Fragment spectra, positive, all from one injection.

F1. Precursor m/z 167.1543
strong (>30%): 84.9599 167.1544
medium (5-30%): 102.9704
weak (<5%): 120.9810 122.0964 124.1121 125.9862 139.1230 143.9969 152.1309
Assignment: Tentative composition C10H19N2+. This spectrum alone may not be enough to confirm it. It comes off at 6.4 min.

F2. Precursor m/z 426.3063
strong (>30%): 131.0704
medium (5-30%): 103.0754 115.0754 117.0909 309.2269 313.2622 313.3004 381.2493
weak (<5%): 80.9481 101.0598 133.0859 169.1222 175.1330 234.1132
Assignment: Mass differences fit C2H7N to 381.2493. Ranked ion formulas (unconfirmed): C20H44NO8+, score 0.58. Assuming C20H44NO8+: fragment formulas: 381.2493 C18H37O8+, 309.2269 C15H33O6+, 175.1330 C9H19O3+, 169.1222 C10H17O2+, 133.0859 C6H13O3+, 131.0704 C6H11O3+, 117.0909 C6H13O2+, 115.0754 C6H11O2+, 103.0754 C5H11O2+, 101.0598 C5H9O2+. It comes off at 6.4 min.

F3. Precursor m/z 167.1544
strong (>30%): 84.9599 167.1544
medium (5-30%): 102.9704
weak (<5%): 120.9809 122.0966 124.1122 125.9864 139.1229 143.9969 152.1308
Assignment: Tentative composition C10H19N2+. This spectrum alone may not be enough to confirm it. It comes off at 6.6 min.

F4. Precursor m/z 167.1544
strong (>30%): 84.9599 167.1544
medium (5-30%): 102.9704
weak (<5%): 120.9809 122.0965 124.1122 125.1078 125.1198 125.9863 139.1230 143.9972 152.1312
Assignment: Tentative composition C10H19N2+. This spectrum alone may not be enough to confirm it. It comes off at 6.7 min.

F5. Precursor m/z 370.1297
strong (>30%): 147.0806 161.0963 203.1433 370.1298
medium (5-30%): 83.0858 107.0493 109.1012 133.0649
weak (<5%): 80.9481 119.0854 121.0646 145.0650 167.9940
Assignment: By mass alone: 109.1012 C8H13+, 107.0493 C7H7O+, 83.0858 C6H11+. Ranked ion formulas (unconfirmed): C20H20NO6+, score 0.28; C21H24NOS2+, score 0.19. It comes off at 6.7 min.

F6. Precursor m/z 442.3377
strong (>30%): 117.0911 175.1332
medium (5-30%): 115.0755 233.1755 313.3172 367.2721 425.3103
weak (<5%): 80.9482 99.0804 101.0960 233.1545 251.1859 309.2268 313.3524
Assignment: [M+NH4]+ of C21H44O8, probably PPG (7), CC(O)COC(C)COC(C)COC(C)COC(C)COC(C)COC(C)CO. Class: Organooxygen compounds. It comes off at 6.7 min.
Candidates for C21H44O8 [M+NH4]+, with the chance of each: 0.75 PPG (7), CC(O)COC(C)COC(C)COC(C)COC(C)COC(C)COC(C)CO; 0.04 CC(O)COCC(C)OCC(C)OCC(C)OCC(C)OCC(C)OCC(C)O; 0.21 other
Peak assignments: 101.0960: C6H13O+; 115.0755: C6H11O2+; 117.0911: C6H13O2+; 175.1332: C9H19O3+; 233.1755: C12H25O4+; 425.3103: C21H45O8+ loss of NH3

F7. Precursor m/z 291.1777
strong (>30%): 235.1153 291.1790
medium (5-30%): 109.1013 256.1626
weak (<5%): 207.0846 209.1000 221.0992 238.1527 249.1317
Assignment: Tentative composition C18H27OS+. It comes off at 6.9 min.
Peak assignments: 109.1013: C8H13+ loss of C10H14OS; 221.0992: C13H17OS+ loss of C5H10; 235.1153: C14H19OS+ loss of C4H8; 291.1790: C18H27OS+ (precursor)

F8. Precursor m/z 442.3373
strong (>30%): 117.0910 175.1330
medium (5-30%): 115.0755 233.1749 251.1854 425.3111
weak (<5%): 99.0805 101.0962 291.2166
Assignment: [M+NH4]+ of C21H44O8, probably PPG (7), CC(O)COC(C)COC(C)COC(C)COC(C)COC(C)COC(C)CO. It comes off at 6.9 min.
Candidates for C21H44O8 [M+NH4]+, with the chance of each: 0.76 PPG (7), CC(O)COC(C)COC(C)COC(C)COC(C)COC(C)COC(C)CO; 0.04 CC(O)COCC(C)OCC(C)OCC(C)OCC(C)OCC(C)OCC(C)O; 0.20 other
Peak assignments: 115.0755: C6H11O2+; 117.0910: C6H13O2+; 175.1330: C9H19O3+; 233.1749: C12H25O4+; 251.1854: C12H27O5+ loss of C9H21NO3; 425.3111: C21H45O8+ loss of NH3

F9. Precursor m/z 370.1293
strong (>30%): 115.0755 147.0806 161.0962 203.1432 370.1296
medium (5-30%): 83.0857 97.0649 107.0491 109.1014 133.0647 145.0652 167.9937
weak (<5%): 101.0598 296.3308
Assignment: By mass alone: 115.0755 C6H11O2+, 109.1014 C8H13+, 107.0491 C7H7O+, 97.0649 C6H9O+, 83.0857 C6H11+. Ranked ion formulas (unconfirmed): C20H20NO6+, score 0.46. It comes off at 6.9 min.

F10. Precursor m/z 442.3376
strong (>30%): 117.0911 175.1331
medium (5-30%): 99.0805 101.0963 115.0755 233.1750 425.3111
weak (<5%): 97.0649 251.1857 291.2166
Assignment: [M+NH4]+ of C21H44O8, probably PPG (7), CC(O)COC(C)COC(C)COC(C)COC(C)COC(C)COC(C)CO. Class: Organooxygen compounds. It comes off at 7.0 min.
Candidates for C21H44O8 [M+NH4]+, with the chance of each: 0.76 PPG (7), CC(O)COC(C)COC(C)COC(C)COC(C)COC(C)COC(C)CO; 0.04 CC(O)COCC(C)OCC(C)OCC(C)OCC(C)OCC(C)OCC(C)O; 0.20 other
Peak assignments: 99.0805: C6H11O+; 101.0963: C6H13O+; 115.0755: C6H11O2+; 117.0911: C6H13O2+; 175.1331: C9H19O3+; 233.1750: C12H25O4+; 251.1857: C12H27O5+ loss of C9H21NO3; 425.3111: C21H45O8+ loss of NH3

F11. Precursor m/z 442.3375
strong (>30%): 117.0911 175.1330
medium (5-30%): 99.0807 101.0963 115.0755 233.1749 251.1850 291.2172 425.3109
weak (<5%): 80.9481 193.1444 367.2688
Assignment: [M+NH4]+ of C21H44O8, probably PPG (7), CC(O)COC(C)COC(C)COC(C)COC(C)COC(C)COC(C)CO. Class: Organooxygen compounds. It comes off at 7.1 min.
Candidates for C21H44O8 [M+NH4]+, with the chance of each: 0.76 PPG (7), CC(O)COC(C)COC(C)COC(C)COC(C)COC(C)COC(C)CO; 0.04 CC(O)COCC(C)OCC(C)OCC(C)OCC(C)OCC(C)OCC(C)O; 0.20 other
Peak assignments: 99.0807: C6H11O+; 101.0963: C6H13O+; 115.0755: C6H11O2+; 117.0911: C6H13O2+; 175.1330: C9H19O3+; 233.1749: C12H25O4+; 251.1850: C12H27O5+ loss of C9H21NO3; 367.2688: C18H39O7+ loss of C3H9NO; 425.3109: C21H45O8+ loss of NH3

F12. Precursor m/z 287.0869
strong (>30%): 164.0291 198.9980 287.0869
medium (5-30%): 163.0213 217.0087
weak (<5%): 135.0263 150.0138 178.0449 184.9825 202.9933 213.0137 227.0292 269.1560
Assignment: Ranked ion formulas (unconfirmed): C13H20O3PS+, score 0.47. It comes off at 7.3 min.

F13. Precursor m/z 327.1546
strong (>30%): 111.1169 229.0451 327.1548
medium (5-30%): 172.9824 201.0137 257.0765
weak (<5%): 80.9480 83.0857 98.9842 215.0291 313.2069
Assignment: By mass alone: 111.1169 C8H15+. Ranked ion formulas (unconfirmed): C18H28ClOS+, score 0.09. It comes off at 7.4 min.

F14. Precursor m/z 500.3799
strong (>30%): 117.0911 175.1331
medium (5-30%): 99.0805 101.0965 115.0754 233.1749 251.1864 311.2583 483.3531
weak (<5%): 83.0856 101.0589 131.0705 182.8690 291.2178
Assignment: [M+NH4]+ of C24H50O9, probably PPG (8), CC(O)COC(C)COC(C)COC(C)COC(C)COC(C)COC(C)COC(C)CO. Class: Organooxygen compounds. It comes off at 7.4 min.
Candidates for C24H50O9 [M+NH4]+, with the chance of each: 0.76 PPG (8), CC(O)COC(C)COC(C)COC(C)COC(C)COC(C)COC(C)COC(C)CO; 0.05 OCCCOCCCOCCCOCCCOCCCOCCCOCCCOCCCO; 0.04 CC(O)COC(C)COC(C)COC(C)COCC(C)OCC(C)OCC(C)OCC(C)O; 0.15 other
Peak assignments: 83.0856: C6H11+; 99.0805: C6H11O+; 101.0965: C6H13O+; 115.0754: C6H11O2+; 117.0911: C6H13O2+; 131.0705: C6H11O3+; 175.1331: C9H19O3+; 233.1749: C12H25O4+; 251.1864: C12H27O5+; 483.3531: C24H51O9+ loss of NH3

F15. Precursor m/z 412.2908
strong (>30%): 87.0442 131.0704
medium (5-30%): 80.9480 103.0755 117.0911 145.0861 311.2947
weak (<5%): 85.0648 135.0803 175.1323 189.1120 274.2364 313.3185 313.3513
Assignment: Ion C19H42NO8+, likely [M+NH4]+ of C19H38O8; structure open. This scan alone may not settle the call. It comes off at 7.5 min.
Peak assignments: 87.0442: C4H7O2+; 103.0755: C5H11O2+; 117.0911: C6H13O2+; 131.0704: C6H11O3+; 145.0861: C7H13O3+; 189.1120: C9H17O4+

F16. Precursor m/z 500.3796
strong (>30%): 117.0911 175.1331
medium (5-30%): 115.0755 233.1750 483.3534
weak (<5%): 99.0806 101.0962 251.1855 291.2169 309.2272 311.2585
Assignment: [M+NH4]+ of C24H50O9, probably PPG (8), CC(O)COC(C)COC(C)COC(C)COC(C)COC(C)COC(C)COC(C)CO. It comes off at 7.5 min.
Candidates for C24H50O9 [M+NH4]+, with the chance of each: 0.77 PPG (8), CC(O)COC(C)COC(C)COC(C)COC(C)COC(C)COC(C)COC(C)CO; 0.05 OCCCOCCCOCCCOCCCOCCCOCCCOCCCOCCCO; 0.04 CC(O)COC(C)COC(C)COC(C)COCC(C)OCC(C)OCC(C)OCC(C)O; 0.14 other
Peak assignments: 115.0755: C6H11O2+; 117.0911: C6H13O2+; 175.1331: C9H19O3+; 233.1750: C12H25O4+; 483.3534: C24H51O9+ loss of NH3

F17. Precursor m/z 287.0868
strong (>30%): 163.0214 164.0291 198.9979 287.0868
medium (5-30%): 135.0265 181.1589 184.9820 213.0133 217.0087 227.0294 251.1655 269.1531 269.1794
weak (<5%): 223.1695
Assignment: Ranked ion formulas (unconfirmed): C13H20O3PS+, score 0.51. If right, neutral C13H19O3PS, [M+H]+. Assuming C13H20O3PS+: fragments: 217.0087 C8H10O3PS+, 135.0265 C8H7S+. It comes off at 7.6 min.

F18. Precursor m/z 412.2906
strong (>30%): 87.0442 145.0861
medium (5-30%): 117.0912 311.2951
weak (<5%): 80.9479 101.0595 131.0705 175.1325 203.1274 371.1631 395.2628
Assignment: Ion C19H42NO8+, likely [M+NH4]+ of C19H38O8; structure open. It comes off at 7.7 min.
Peak assignments: 87.0442: C4H7O2+; 117.0912: C6H13O2+; 131.0705: C6H11O3+; 145.0861: C7H13O3+

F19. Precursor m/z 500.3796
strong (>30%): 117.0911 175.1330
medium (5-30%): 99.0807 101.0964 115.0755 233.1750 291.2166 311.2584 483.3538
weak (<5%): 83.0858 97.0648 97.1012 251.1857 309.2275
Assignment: [M+NH4]+ of C24H50O9, probably PPG (8), CC(O)COC(C)COC(C)COC(C)COC(C)COC(C)COC(C)COC(C)CO. It comes off at 7.7 min.
Candidates for C24H50O9 [M+NH4]+, with the chance of each: 0.76 PPG (8), CC(O)COC(C)COC(C)COC(C)COC(C)COC(C)COC(C)COC(C)CO; 0.05 OCCCOCCCOCCCOCCCOCCCOCCCOCCCOCCCO; 0.04 CC(O)COC(C)COC(C)COC(C)COCC(C)OCC(C)OCC(C)OCC(C)O; 0.15 other
Peak assignments: 99.0807: C6H11O+; 101.0964: C6H13O+; 115.0755: C6H11O2+; 117.0911: C6H13O2+; 175.1330: C9H19O3+; 233.1750: C12H25O4+; 483.3538: C24H51O9+ loss of NH3

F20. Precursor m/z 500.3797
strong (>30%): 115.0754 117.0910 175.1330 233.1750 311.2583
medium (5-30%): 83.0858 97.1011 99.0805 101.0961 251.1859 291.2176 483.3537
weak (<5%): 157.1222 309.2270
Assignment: The ion is C24H54NO9+. Class: Organooxygen compounds. It comes off at 7.8 min.
Peak assignments: 83.0858: C6H11+; 97.1011: C7H13+; 99.0805: C6H11O+; 101.0961: C6H13O+; 115.0754: C6H11O2+; 117.0910: C6H13O2+; 157.1222: C9H17O2+; 175.1330: C9H19O3+; 233.1750: C12H25O4+; 251.1859: C12H27O5+; 309.2270: C15H33O6+ loss of C9H21NO3; 483.3537: C24H51O9+ loss of NH3

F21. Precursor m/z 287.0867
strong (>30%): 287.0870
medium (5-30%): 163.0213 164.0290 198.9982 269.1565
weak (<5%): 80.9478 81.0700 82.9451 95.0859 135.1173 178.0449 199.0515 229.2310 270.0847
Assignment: By mass alone: 95.0859 C7H11+, 81.0700 C6H9+. It comes off at 7.9 min.

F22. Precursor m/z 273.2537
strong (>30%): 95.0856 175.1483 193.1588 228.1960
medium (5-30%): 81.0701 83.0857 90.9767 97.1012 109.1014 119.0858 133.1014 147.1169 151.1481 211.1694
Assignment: Mass differences fit C2H7N to 228.1960. By mass alone: 151.1481 C11H19+, 109.1014 C8H13+, 97.1012 C7H13+, 95.0856 C7H11+, 83.0857 C6H11+, 81.0701 C6H9+. Ranked ion formulas (unconfirmed): C15H33N2O2+, score 0.18. It comes off at 8.0 min.

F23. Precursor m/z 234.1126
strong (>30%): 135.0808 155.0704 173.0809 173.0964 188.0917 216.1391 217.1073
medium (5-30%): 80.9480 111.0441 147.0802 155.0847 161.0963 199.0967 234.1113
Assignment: The ion is C13H16NO3+. This scan alone may not settle the call. It comes off at 8.0 min.

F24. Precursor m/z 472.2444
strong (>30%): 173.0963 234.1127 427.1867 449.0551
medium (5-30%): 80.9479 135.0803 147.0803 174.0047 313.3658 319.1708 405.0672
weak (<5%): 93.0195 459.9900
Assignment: Ion C25H34N3O6+, likely [M+H]+ of C25H33N3O6; structure open. This scan alone may not settle the call. It comes off at 8.0 min.
Peak assignments: 135.0803: C9H11O+; 147.0803: C10H11O+; 173.0963: C12H13O+; 234.1127: C13H16NO3+; 427.1867: C23H27N2O6+ loss of C2H7N

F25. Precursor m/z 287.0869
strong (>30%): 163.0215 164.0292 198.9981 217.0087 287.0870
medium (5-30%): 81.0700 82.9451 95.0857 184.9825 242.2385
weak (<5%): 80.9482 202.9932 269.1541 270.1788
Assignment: Ranked ion formulas (unconfirmed): C13H20O3PS+, score 0.66. If right, neutral C13H19O3PS, [M+H]+. Assuming C13H20O3PS+: peaks explained: 217.0087 C8H10O3PS+, 202.9932 C7H8O3PS+, 95.0857 C7H11+, 81.0700 C6H9+. It comes off at 8.1 min.

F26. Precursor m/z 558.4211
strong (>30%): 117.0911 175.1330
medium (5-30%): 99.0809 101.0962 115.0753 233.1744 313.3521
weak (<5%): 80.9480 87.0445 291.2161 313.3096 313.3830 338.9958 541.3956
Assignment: [M+NH4]+ of C27H56O10; best candidate, uncertain: PPG (9), CC(O)COC(C)COC(C)COC(C)COC(C)COC(C)COC(C)COC(C)COC(C)CO. Class: Organooxygen compounds. It comes off at 8.1 min.
Candidates for C27H56O10 [M+NH4]+, with the chance of each: 0.66 PPG (9), CC(O)COC(C)COC(C)COC(C)COC(C)COC(C)COC(C)COC(C)COC(C)CO; 0.34 other
Peak assignments: 99.0809: C6H11O+; 101.0962: C6H13O+; 115.0753: C6H11O2+; 117.0911: C6H13O2+; 175.1330: C9H19O3+; 233.1744: C12H25O4+

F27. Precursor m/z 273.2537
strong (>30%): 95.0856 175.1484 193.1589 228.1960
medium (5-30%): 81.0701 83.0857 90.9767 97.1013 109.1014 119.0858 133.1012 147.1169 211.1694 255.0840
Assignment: Mass differences fit C2H7N to 228.1960. By mass alone: 109.1014 C8H13+, 97.1013 C7H13+, 95.0856 C7H11+, 83.0857 C6H11+, 81.0701 C6H9+. Ranked ion formulas (unconfirmed): C15H33N2O2+, score 0.13. It comes off at 8.1 min.

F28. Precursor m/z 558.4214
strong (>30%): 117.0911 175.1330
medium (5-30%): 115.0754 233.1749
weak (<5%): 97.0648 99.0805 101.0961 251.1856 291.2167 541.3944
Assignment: [M+NH4]+ of C27H56O10; best candidate, uncertain: PPG (9), CC(O)COC(C)COC(C)COC(C)COC(C)COC(C)COC(C)COC(C)COC(C)CO. Class: Organooxygen compounds. It comes off at 8.2 min.
Candidates for C27H56O10 [M+NH4]+, with the chance of each: 0.67 PPG (9), CC(O)COC(C)COC(C)COC(C)COC(C)COC(C)COC(C)COC(C)COC(C)CO; 0.33 other
Peak assignments: 115.0754: C6H11O2+; 117.0911: C6H13O2+; 175.1330: C9H19O3+; 233.1749: C12H25O4+

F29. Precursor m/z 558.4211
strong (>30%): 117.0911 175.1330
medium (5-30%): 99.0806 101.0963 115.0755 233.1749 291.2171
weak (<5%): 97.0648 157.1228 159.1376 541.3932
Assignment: [M+NH4]+ of C27H56O10; best candidate, uncertain: PPG (9), CC(O)COC(C)COC(C)COC(C)COC(C)COC(C)COC(C)COC(C)COC(C)CO. Class: Organooxygen compounds. It comes off at 8.4 min.
Candidates for C27H56O10 [M+NH4]+, with the chance of each: 0.67 PPG (9), CC(O)COC(C)COC(C)COC(C)COC(C)COC(C)COC(C)COC(C)COC(C)CO; 0.33 other
Peak assignments: 97.0648: C6H9O+; 99.0806: C6H11O+; 101.0963: C6H13O+; 115.0755: C6H11O2+; 117.0911: C6H13O2+; 175.1330: C9H19O3+; 233.1749: C12H25O4+; 291.2171: C15H31O5+

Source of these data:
Source given for the study: Ocean Environmental Samples
MS platform: Q Exactive
Sample: method: Q Exactive
Dataset: 220420 EcoHABMBARI0421 EnvMetabOrbi
